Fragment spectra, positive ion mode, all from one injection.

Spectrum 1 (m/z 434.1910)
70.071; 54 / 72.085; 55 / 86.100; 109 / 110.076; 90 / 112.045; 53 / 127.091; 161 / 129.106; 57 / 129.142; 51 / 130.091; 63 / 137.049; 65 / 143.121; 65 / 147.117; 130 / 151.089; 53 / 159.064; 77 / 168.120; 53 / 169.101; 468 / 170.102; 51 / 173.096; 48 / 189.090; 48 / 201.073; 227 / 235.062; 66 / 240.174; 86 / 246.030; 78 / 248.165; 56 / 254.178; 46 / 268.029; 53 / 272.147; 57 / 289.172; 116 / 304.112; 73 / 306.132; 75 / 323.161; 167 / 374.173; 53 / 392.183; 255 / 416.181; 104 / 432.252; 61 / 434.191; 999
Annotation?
C17H32N5O4S2+; most likely C17H31N5O4S2 as [M+H]+. No structure assigned. A better scan would help confirm this. Estimated probability 0.78. Eluted at 43 s.
Fragment ions: 434.191 C17H32N5O4S2+ (precursor) | 416.181 C17H30N5O3S2+ | 392.183 C15H30N5O3S2+ | 374.173 C15H28N5O2S2+ | 323.161 C12H27N4O2S2+ | 289.172 C12H25N4O2S+ | 272.147 C12H22N3O2S+ | 254.178 C14H24NO3+ | 248.165 C15H22NO2+ | 246.030 C6H8N5O4S+ | 240.174 C12H22N3O2+ | 189.090 C7H13N2O4+ | 173.096 C12H13O+ | 169.101 C13H13+ | 151.089 C8H11N2O+ | 147.117 C11H15+

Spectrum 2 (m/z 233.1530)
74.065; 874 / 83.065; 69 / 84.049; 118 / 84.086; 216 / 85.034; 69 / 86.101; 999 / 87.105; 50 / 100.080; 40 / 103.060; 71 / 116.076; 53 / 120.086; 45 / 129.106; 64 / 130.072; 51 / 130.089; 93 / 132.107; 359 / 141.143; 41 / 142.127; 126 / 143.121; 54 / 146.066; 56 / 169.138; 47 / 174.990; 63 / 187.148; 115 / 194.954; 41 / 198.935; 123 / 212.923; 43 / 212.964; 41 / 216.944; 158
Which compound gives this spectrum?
Ion formula probably C10H21N2O4+. A better scan would help confirm this. Much of the strong signal is not assigned to this ion. Eluted at 63 s.

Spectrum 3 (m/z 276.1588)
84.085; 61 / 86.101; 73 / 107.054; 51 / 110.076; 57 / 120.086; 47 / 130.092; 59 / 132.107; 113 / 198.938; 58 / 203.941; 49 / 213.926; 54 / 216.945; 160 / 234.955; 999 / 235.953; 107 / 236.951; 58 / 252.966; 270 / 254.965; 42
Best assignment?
Ion formula probably C11H22N3O5+. This spectrum alone may not be enough to confirm it. Much of the strong signal is not assigned to this ion. Eluted at 64 s.

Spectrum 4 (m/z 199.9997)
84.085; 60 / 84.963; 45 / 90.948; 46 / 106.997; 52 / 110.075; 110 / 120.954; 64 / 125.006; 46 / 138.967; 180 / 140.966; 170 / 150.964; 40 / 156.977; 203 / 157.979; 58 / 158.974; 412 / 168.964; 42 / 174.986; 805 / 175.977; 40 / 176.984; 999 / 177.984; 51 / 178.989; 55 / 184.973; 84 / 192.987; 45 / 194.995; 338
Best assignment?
Reads as inorganic or metal-containing ion. Estimated probability 0.80. Eluted at 74 s.

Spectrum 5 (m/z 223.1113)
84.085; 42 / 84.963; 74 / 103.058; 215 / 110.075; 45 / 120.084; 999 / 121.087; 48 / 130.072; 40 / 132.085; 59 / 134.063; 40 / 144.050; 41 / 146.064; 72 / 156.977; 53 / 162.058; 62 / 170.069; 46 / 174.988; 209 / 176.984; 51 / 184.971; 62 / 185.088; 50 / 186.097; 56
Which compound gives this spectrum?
Ranked ion formulas (unconfirmed): C8H19N2O3S+ (score 0.16, explains 56%). Eluted at 78 s.

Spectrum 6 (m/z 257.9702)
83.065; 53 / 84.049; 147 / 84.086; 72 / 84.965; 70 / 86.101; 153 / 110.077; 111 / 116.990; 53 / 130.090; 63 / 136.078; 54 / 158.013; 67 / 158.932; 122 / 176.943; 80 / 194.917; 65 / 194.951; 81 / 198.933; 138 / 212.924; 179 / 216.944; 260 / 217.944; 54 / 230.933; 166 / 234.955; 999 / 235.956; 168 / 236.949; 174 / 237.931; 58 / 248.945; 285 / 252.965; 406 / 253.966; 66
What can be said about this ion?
Reads as inorganic or metal-containing ion. Estimated probability 0.80. Eluted at 82 s.

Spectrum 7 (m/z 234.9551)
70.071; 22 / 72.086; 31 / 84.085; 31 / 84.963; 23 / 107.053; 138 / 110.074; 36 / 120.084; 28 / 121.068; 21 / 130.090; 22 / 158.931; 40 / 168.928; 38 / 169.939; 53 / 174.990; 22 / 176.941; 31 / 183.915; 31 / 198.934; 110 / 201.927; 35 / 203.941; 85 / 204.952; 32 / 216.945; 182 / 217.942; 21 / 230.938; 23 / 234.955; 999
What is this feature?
Reads as inorganic or metal-containing ion. Estimated probability 0.80. Eluted at 83 s.

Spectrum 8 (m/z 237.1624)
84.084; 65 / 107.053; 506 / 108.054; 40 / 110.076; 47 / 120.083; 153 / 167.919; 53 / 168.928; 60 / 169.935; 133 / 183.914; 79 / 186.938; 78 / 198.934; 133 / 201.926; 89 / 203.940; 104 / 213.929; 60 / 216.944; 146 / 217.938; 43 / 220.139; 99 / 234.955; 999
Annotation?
Ion formula probably C13H21N2O2+. This spectrum alone may not be enough to confirm it. Much of the strong signal is not assigned to this ion. Eluted at 98 s.

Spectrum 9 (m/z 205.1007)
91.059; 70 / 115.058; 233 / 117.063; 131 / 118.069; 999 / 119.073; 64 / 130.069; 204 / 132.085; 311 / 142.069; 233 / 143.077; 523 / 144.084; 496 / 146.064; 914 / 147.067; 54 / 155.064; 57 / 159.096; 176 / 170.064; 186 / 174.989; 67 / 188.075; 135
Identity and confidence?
C11H13N2O2+; most likely C11H12N2O2 as [M+H]+. No structure assigned. Much of the strong signal is not assigned to this ion. Eluted at 99 s.

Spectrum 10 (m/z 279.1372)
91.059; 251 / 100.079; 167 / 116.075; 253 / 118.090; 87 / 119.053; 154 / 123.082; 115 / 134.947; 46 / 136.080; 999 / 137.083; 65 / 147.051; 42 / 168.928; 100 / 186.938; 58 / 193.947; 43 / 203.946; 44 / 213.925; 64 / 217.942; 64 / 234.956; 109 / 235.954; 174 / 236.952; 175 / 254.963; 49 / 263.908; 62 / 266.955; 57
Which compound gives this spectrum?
Ion formula probably C14H19N2O4+. A better scan would help confirm this. Much of the strong signal is not assigned to this ion. Eluted at 100 s.

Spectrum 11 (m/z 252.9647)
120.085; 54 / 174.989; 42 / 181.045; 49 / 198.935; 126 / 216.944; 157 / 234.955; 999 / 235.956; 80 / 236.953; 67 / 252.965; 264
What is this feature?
Reads as inorganic or metal-containing ion. Estimated probability 0.80. Eluted at 101 s.

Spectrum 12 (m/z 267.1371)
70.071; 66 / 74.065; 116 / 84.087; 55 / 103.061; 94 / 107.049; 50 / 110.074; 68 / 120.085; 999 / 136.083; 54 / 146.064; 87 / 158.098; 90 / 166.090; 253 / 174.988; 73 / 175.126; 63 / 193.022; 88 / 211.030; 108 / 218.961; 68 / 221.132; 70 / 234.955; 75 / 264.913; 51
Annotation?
Ion formula C13H19N2O4+; adduct and structure open. Much of the strong signal is not assigned to this ion. Eluted at 109 s.

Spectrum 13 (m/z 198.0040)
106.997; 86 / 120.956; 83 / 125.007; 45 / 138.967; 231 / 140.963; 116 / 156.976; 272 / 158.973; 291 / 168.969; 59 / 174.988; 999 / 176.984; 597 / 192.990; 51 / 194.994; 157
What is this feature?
Reads as inorganic or metal-containing ion. Estimated probability 0.80. Eluted at 111 s.

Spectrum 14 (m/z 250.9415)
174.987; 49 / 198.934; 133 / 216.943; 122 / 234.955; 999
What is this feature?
Reads as inorganic or metal-containing ion. Estimated probability 0.80. Eluted at 118 s.

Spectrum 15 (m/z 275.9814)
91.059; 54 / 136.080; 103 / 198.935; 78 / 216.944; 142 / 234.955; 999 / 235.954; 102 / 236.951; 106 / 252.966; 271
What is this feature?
Reads as inorganic or metal-containing ion. Estimated probability 0.80. Eluted at 119 s.

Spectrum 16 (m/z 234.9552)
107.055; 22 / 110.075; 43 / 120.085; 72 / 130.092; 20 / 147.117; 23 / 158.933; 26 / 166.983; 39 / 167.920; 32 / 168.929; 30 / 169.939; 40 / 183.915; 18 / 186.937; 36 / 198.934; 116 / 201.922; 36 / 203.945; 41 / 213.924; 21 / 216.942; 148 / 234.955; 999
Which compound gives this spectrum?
Reads as inorganic or metal-containing ion. Estimated probability 0.80. Eluted at 121 s.

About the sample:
Organism: Mus musculus
Acquired on: impact
This injection: extract: 50% methanol; treatment: Trypanosoma cruzi infection (CL+Luc); infection phase: post; material: feces; time: day 14 post-infection; health: Chagas disease (infected); method: LC-MS C18 positive ESI, maXis Impact; latitude and longitude as deposited: 32.84 N, 117.26 W
